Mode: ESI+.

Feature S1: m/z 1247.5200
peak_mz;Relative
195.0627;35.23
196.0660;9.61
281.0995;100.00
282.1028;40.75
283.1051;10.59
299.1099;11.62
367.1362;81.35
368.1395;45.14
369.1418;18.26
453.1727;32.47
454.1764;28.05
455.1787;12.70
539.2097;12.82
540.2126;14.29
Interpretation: Likely formula C56H86O29 ([M+Na]+, ion C56H86NaO29+). What was isolated is the M+2 isotope of that ion. RT 19.0 min.

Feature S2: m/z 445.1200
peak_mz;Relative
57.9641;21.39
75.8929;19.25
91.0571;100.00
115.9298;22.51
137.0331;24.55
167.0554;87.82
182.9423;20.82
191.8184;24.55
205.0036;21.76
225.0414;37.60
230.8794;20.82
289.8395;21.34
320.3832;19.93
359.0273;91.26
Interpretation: [M+K]+ of C20H26N2O5S; a weak lead is alacepril, CC(=O)SCC(C)C(=O)N1CCCC1C(=O)NC(Cc1ccccc1)C(=O)O or something close to it. RT 20.3 min.

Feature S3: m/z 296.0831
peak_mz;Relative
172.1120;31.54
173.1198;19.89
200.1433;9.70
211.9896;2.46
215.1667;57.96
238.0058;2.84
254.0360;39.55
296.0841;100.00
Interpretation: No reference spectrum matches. No confident formula. Precursor loses C3H6 to 254.0360. RT 20.8 min.

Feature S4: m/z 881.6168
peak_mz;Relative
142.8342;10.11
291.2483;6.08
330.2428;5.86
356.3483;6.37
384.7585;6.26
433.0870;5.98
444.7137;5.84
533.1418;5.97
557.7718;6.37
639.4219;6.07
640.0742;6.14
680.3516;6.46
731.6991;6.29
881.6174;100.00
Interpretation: The ion is C44H90NaO15+. Another ion of the same compound would help confirm this. RT 21.5 min.

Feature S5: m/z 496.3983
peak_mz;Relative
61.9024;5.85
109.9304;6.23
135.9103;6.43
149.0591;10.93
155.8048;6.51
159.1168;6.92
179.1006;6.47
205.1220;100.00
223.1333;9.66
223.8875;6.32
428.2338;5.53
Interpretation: Likely formula C29H50O5 ([M+NH4]+, ion C29H54NO5+). RT 21.8 min.

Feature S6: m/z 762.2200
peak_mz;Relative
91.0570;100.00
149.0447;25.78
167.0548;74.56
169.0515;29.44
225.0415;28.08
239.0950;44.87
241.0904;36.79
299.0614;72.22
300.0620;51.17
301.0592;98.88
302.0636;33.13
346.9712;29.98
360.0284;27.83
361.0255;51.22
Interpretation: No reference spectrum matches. No confident formula. RT 23.9 min.

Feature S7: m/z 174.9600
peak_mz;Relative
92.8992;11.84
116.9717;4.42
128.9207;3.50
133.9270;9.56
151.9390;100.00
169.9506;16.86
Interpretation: Reads as inorganic or metal-containing ion. RT 25.0 min.

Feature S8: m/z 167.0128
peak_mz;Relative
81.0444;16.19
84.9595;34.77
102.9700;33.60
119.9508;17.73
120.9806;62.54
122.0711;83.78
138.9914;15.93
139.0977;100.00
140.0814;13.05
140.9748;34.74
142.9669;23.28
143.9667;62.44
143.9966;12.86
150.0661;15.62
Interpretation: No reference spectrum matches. No confident formula. RT 25.0 min.

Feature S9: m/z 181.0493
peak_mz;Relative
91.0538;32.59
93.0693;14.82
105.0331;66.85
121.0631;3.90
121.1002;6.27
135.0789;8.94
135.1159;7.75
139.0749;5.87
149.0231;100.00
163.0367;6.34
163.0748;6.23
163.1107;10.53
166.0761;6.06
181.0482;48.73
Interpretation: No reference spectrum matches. Formula candidates: C9H9O4+ (43% of fragment height). Precursor loses CH4O to 149.0231. By mass alone: 93.0693 C7H9+, 91.0538 C7H7+. RT 25.4 min.

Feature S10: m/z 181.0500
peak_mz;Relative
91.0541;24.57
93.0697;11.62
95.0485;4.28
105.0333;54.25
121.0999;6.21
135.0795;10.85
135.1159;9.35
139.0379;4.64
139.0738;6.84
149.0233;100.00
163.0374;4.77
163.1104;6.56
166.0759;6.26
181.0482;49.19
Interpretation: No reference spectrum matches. Formula candidates: C9H9O4+ (45% of fragment height). Precursor loses CH4O to 149.0233. By mass alone: 93.0697 C7H9+, 91.0541 C7H7+. RT 25.8 min.

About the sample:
Source given for the study: environmental samples
MS platform: Q Exactive
Preparation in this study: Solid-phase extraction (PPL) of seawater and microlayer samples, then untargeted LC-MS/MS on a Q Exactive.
Setting: seaspray mesocosm
Material: filter
Extract: solid-phase extraction (PPL)
Project: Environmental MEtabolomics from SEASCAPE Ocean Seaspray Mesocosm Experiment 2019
